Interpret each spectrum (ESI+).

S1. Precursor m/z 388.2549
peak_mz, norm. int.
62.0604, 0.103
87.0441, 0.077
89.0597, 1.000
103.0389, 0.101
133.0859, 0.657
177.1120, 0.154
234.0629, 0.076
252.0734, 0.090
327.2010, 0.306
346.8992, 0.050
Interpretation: Likely Octaethylene glycol, OCCOCCOCCOCCOCCOCCOCCOCCO (C16H34O9, [M+NH4]+). Estimated probability 0.86. Retention 122 s.
Chance of each structure for C16H34O9 [M+NH4]+: Octaethylene glycol, OCCOCCOCCOCCOCCOCCOCCOCCO, p=86%; none of these, p=14%
Peak assignments: 87.0441 C4H7O2+; 89.0597 C4H9O2+ (piece *CCOCCO); 103.0389 C4H7O3+; 177.1120 C8H17O4+ (piece *CCOCCOCCOCCO); 327.2010 C14H31O8+ (piece *OCCOCCOCCOCCOCCOCCOCCO)

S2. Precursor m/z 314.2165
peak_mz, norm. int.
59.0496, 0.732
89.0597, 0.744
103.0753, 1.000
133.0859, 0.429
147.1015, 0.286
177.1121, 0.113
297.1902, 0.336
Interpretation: Likely hexaethylene glycol monomethyl ether, COCCOCCOCCOCCOCCOCCO (C13H28O7, [M+NH4]+). Estimated probability 0.78. Retention 140 s.
Chance of each structure for C13H28O7 [M+NH4]+: hexaethylene glycol monomethyl ether, COCCOCCOCCOCCOCCOCCO, p=78%; none of these, p=22%
Peak assignments: 59.0496 C3H7O+; 89.0597 C4H9O2+; 103.0753 C5H11O2+ (piece *CCOCCOC); 147.1015 C7H15O3+ (piece *CCOCCOCCOC); 297.1902 C13H29O7+ loss of NH3

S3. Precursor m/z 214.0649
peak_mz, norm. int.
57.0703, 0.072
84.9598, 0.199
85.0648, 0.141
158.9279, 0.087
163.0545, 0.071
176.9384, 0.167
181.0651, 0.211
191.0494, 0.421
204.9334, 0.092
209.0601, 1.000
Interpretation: Probably not a sample metabolite as such: calcium adduct ion, CaC10H12N3+. Estimated probability 0.71. Retention 131 s.

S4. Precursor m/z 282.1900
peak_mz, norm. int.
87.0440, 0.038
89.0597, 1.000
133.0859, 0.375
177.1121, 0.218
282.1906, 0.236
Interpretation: Likely 18-Crown-6, C1COCCOCCOCCOCCOCCO1 (C12H24O6, [M+NH4]+). Estimated probability 0.79. Retention 126 s.
Chance of each structure for C12H24O6 [M+NH4]+: 18-Crown-6, C1COCCOCCOCCOCCOCCO1, p=79%; none of these, p=21%
Peak assignments: 89.0597 C4H9O2+; 177.1121 C8H17O4+; 282.1906 C12H28NO6+ (precursor)

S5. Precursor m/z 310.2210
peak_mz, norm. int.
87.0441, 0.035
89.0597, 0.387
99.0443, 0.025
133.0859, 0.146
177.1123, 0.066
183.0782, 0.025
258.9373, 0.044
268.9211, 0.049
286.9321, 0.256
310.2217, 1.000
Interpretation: Tentative composition C14H32NO6+. This scan alone may not settle the call. Estimated probability 0.66. Retention 129 s.
Peak assignments: 87.0441 C4H7O2+; 89.0597 C4H9O2+; 99.0443 C5H7O2+; 177.1123 C8H17O4+; 310.2217 C14H32NO6+ (precursor)

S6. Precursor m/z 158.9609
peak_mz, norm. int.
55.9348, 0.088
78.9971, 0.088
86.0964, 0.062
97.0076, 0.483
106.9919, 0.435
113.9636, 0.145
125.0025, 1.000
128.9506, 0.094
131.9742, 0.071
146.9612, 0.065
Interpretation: Probably not a sample metabolite as such: iron adduct ion, FeC3H5NO3+. This scan alone may not settle the call. Estimated probability 0.94. Retention 116 s.

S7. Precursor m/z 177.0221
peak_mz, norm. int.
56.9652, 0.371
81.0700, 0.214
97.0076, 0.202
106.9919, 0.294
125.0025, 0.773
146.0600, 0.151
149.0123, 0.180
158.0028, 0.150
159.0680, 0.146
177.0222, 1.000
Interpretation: Probably not a sample metabolite as such: calcium adduct ion, CaC8H9O2+. Estimated probability 0.59. Retention 135 s.

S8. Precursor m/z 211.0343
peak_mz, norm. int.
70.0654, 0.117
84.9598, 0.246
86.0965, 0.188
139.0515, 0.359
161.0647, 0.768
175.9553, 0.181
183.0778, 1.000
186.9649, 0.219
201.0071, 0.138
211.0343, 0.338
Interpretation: Unassigned. Retention 139 s.

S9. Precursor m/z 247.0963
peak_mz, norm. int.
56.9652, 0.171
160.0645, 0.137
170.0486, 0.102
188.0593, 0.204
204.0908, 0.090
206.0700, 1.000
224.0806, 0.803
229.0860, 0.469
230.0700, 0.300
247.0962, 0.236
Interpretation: Probably not a sample metabolite as such: calcium adduct ion, CaC8H19N2O4+. Estimated probability 0.67. Retention 120 s.

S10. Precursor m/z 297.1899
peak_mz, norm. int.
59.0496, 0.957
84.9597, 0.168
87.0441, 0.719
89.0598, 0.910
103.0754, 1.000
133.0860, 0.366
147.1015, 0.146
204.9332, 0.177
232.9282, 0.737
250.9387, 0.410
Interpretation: Likely hexaethylene glycol monomethyl ether, COCCOCCOCCOCCOCCOCCO (C13H28O7, [M+H]+). Estimated probability 0.72. Retention 140 s.
Chance of each structure for C13H28O7 [M+H]+: hexaethylene glycol monomethyl ether, COCCOCCOCCOCCOCCOCCO, p=72%; none of these, p=28%
Peak assignments: 59.0496 C3H7O+; 87.0441 C4H7O2+; 89.0598 C4H9O2+; 103.0754 C5H11O2+ (piece *CCOCCOC); 147.1015 C7H15O3+ (piece *CCOCCOCCOC)

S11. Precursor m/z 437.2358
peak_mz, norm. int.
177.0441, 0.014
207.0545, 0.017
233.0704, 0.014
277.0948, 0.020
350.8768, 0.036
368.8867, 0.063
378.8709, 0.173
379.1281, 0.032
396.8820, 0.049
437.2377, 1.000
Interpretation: The ion is C18H38NaO10+. This ion alone may not settle the call. Retention 139 s.

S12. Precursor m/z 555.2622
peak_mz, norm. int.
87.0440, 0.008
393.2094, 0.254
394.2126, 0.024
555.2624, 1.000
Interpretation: Ion C22H44NaO14+, likely [M+Na]+ of C22H44O14; structure open. Estimated probability 0.78. Retention 132 s.
Chance of each structure for C22H44O14 [M+Na]+: OCCOCCOCCOCCOCCOCCOCCOCCOC1OC(CO)C(O)C(O)C1O (in silico), p=18%; none of these, p=82%
Peak assignments: 393.2094 C16H34NaO9+; 555.2624 C22H44NaO14+ (precursor)

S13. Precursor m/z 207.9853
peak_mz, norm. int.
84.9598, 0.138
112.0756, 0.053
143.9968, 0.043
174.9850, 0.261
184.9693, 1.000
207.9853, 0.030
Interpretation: Likely inorganic or metal-containing ion. Estimated probability 0.80. Retention 139 s.

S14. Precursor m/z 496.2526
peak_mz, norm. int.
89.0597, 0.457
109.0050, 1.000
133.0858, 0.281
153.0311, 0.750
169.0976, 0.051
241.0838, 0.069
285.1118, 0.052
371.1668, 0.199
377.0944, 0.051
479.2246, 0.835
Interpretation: Ion C18H43NO12P+, likely [M+NH4]+ of C18H39O12P; structure open. Estimated probability 0.82. Retention 137 s.
Chance of each structure for C18H39O12P [M+NH4]+: O=P(O)(O)CCOCCOCCOCCOCCOCCOCCOCCOCCO (in silico), p=18%; none of these, p=82%
Peak assignments: 89.0597 C4H9O2+; 109.0050 C2H6O3P+; 153.0311 C4H10O4P+; 241.0838 C8H18O6P+; 479.2246 C18H40O12P+ loss of NH3

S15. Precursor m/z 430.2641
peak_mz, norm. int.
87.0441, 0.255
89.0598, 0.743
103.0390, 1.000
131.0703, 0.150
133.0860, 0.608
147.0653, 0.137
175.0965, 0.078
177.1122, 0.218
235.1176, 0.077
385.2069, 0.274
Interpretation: Tentatively CCOC(=O)COCCOCCOCCOCCOCCOCCOCCO (C18H36O10, [M+NH4]+). Class: Carboxylic acids and derivatives. Estimated probability 0.68. Retention 141 s.
Chance of each structure for C18H36O10 [M+NH4]+: CCOC(=O)COCCOCCOCCOCCOCCOCCOCCO, p=68%; COC(=O)CCOCCOCCOCCOCCOCCOCCOCCO, p=5%; none of these, p=27%
Peak assignments: 87.0441 C4H7O2+; 89.0598 C4H9O2+; 103.0390 C4H7O3+; 131.0703 C6H11O3+; 147.0653 C6H11O4+; 175.0965 C8H15O4+; 177.1122 C8H17O4+; 235.1176 C10H19O6+; 385.2069 C16H33O10+ loss of C2H7N

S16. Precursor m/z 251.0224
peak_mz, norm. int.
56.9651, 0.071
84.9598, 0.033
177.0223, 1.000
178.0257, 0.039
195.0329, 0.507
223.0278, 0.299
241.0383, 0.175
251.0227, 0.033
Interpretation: Probably not a sample metabolite as such: calcium adduct ion, CaC10H11O5+. Estimated probability 0.95. Retention 134 s.

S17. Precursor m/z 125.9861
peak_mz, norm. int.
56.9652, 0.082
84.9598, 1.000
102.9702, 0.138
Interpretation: Probably not a sample metabolite as such: calcium adduct ion, CaC3H4NO2+. Estimated probability 0.65. Retention 128 s.

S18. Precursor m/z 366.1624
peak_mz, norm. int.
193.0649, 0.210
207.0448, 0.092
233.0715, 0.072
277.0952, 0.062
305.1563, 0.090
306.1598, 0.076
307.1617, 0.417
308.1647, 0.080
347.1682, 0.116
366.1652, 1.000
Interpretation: Tentative composition C15H25N3NaO6+. This ion alone may not settle the call. Estimated probability 0.64. Retention 119 s.
Peak assignments: 193.0649 C14H9O+; 307.1617 C14H24N2NaO4+ loss of CHNO2; 366.1652 C15H25N3NaO6+ (precursor)

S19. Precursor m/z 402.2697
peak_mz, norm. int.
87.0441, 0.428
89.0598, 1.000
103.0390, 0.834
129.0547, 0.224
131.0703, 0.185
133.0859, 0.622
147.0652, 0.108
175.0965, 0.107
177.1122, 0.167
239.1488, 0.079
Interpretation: Tentatively COCCOCCOCCOCCOCCOCCOCCOCCO (C17H36O9, [M+NH4]+). Estimated probability 0.56. Retention 137 s.
Chance of each structure for C17H36O9 [M+NH4]+: COCCOCCOCCOCCOCCOCCOCCOCCO, p=56%; none of these, p=44%
Peak assignments: 87.0441 C4H7O2+; 89.0598 C4H9O2+; 103.0390 C4H7O3+; 129.0547 C6H9O3+; 131.0703 C6H11O3+; 147.0652 C6H11O4+; 175.0965 C8H15O4+; 177.1122 C8H17O4+; 239.1488 C10H23O6+

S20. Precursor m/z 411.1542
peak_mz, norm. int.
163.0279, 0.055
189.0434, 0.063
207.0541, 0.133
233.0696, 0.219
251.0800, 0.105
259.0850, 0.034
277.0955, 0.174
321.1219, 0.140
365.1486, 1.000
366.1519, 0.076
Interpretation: Ranked ion formulas (unconfirmed): C14H27N4O8S+ (91% of fragment height). Losses from the precursor: CH2O2 to 365.1486. Retention 120 s.

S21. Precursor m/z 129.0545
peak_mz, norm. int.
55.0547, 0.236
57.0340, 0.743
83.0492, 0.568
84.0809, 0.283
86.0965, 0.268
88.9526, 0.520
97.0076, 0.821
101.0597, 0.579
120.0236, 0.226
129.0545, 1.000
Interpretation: Losses from the precursor: CO to 101.0597, CH2O2 to 83.0492, C2H2O3 to 55.0547. Small ions: 101.0597 C5H9O2+, 83.0492 C5H7O+, 57.0340 C3H5O+, 55.0547 C4H7+. Retention 131 s.

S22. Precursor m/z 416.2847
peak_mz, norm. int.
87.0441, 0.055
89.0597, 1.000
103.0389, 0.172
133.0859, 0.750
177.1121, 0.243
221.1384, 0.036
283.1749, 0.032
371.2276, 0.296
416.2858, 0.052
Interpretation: Ion C18H42NO9+, likely [M+NH4]+ of C18H38O9; structure open. Estimated probability 0.84. Retention 140 s.
Chance of each structure for C18H38O9 [M+NH4]+: 3,6,9,12,15,18,21,24-octaoxahexacosan-1-ol, CCOCCOCCOCCOCCOCCOCCOCCOCCO, p=41%; none of these, p=59%
Peak assignments: 87.0441 C4H7O2+; 89.0597 C4H9O2+; 103.0389 C4H7O3+; 177.1121 C8H17O4+; 371.2276 C16H35O9+ loss of C2H7N; 416.2858 C18H42NO9+ (precursor)

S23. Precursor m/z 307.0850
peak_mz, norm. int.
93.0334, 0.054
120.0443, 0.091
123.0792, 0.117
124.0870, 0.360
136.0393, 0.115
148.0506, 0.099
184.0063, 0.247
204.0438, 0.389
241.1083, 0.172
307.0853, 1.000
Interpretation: Likely Cc1cc(C)nc(NS(=O)(=O)c2ccc(NC=O)cc2)n1 (C13H14N4O3S, [M+H]+). Estimated probability 0.73. Retention 135 s.
Chance of each structure for C13H14N4O3S [M+H]+: Cc1cc(C)nc(NS(=O)(=O)c2ccc(NC=O)cc2)n1, p=73%; none of these, p=27%
Peak assignments: 93.0334 C6H5O+; 120.0443 C7H6NO+ (piece *c1ccc(NC=O)cc1); 123.0792 C6H9N3+•; 124.0870 C6H10N3+ (piece *Nc1nc(C)cc(C)n1); 136.0393 C7H6NO2+; 148.0506 C7H6N3O+; 184.0063 C7H6NO3S+ (piece *S(=O)(=O)c1ccc(NC=O)cc1); 204.0438 C6H10N3O3S+; 241.1083 C13H13N4O+ loss of H2O2S; 307.0853 C13H15N4O3S+ (precursor)

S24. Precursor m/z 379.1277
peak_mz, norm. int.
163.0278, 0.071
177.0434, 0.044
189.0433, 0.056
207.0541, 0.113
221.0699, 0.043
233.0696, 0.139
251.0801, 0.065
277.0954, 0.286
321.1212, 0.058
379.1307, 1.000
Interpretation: Likely metal adduct ion. Estimated probability 0.53. Retention 120 s.

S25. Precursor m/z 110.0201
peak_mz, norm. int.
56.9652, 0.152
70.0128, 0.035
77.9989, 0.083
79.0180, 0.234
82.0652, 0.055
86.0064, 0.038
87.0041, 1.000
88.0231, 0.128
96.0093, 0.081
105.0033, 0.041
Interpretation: Probably not a sample metabolite as such: magnesium adduct ion, MgC2H4N3O+. This scan alone may not settle the call. Estimated probability 0.89. Retention 139 s.

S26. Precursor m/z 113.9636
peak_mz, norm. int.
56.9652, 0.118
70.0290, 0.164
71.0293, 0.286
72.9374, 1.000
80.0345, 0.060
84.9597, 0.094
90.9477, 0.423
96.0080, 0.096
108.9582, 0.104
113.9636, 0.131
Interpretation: Probably not a sample metabolite as such: iron adduct ion, FeC2H4NO+. Estimated probability 0.97. Retention 133 s.

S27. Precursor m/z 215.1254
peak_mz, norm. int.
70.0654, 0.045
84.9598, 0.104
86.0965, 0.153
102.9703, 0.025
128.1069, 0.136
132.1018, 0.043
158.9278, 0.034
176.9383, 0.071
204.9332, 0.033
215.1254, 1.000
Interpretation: Likely inorganic or metal-containing ion. This scan alone may not settle the call. Estimated probability 0.78. Retention 117 s.

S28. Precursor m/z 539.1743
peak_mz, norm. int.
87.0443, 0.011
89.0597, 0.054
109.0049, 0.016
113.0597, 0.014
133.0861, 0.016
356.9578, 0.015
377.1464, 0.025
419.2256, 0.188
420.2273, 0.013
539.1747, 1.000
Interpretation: Small ions: 113.0597 C6H9O2+, 89.0597 C4H9O2+, 87.0443 C4H7O2+. Often a marker: 89.0597 (polyethylene glycol unit); isomers are possible. Retention 138 s.

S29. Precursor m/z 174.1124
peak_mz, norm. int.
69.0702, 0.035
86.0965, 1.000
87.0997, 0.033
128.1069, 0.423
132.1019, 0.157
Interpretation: Tentatively N-acetyl-l-leucine, CC(=O)NC(CC(C)C)C(=O)O or a related isomer (C8H15NO3, [M+H]+). Estimated probability 0.64. Retention 118 s.
Chance of each structure for C8H15NO3 [M+H]+: N-acetyl-l-leucine, CC(=O)NC(CC(C)C)C(=O)O, p=64%; N-Acetyl-allo-isoleucine, CCC(C)C(NC(C)=O)C(=O)O, p=6%; N-acetyl-d-norleucine, CCCCC(NC(C)=O)C(=O)O, p=6%; none of these, p=24%
Peak assignments: 86.0965 C5H12N+ loss of C3H4O3; 128.1069 C7H14NO+ loss of CH2O2; 132.1019 C6H14NO2+ loss of C2H2O

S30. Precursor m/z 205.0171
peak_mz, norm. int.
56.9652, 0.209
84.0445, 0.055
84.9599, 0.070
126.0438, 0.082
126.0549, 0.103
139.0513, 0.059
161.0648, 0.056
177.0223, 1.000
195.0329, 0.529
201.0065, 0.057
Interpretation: Probably not a sample metabolite as such: calcium adduct ion, CaC9H9O3+. Estimated probability 0.56. Retention 136 s.

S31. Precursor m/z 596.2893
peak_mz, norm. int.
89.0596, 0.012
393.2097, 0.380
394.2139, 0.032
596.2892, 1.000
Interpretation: Tentative composition C27H42N5O10+. This scan alone may not settle the call. Estimated probability 0.62. Retention 138 s.

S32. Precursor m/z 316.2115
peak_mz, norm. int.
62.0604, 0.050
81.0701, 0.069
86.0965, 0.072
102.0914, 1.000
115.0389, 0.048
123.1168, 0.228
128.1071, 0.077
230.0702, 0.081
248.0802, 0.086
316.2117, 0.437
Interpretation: Ion C16H30NO5+, likely [M+H]+ of C16H29NO5; structure open. Estimated probability 0.88. Retention 118 s.
Chance of each structure for C16H29NO5 [M+H]+: COC(=O)CCC(=O)OCCN1C(C)(C)CC(O)CC1(C)C, p=11%; CC1(C)CC(OC(=O)CCCC(=O)O)CC(C)(C)N1CCO (in silico), p=3%; COC(=O)CCC(=O)OC1CC(C)(C)N(CCO)C(C)(C)C1 (in silico), p=3%; none of these, p=83%
Peak assignments: 62.0604 C2H8NO+; 81.0701 C6H9+; 86.0965 C5H12N+; 102.0914 C5H12NO+; 115.0389 C5H7O3+; 123.1168 C9H15+; 128.1071 C7H14NO+; 316.2117 C16H30NO5+ (precursor)

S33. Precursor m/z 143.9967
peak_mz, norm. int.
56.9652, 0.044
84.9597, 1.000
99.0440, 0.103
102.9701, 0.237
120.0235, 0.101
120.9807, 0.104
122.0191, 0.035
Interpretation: Likely inorganic or metal-containing ion. This scan alone may not settle the call. Estimated probability 0.78. Retention 126 s.

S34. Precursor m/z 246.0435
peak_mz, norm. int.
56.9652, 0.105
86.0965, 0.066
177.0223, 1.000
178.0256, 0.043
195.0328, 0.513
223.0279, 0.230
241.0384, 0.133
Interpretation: Probably not a sample metabolite as such: calcium adduct ion, CaC11H12NO3+. Estimated probability 0.63. Retention 134 s.

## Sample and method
Source: Homo sapiens
Mass spectrometer: Q Exactive
Study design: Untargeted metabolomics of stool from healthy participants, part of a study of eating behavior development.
Extract: ethanol-water (9:1)
Material: stool
Method: C18 RP-UHPLC, Q Exactive, positive mode
Clinical group: healthy
Dataset: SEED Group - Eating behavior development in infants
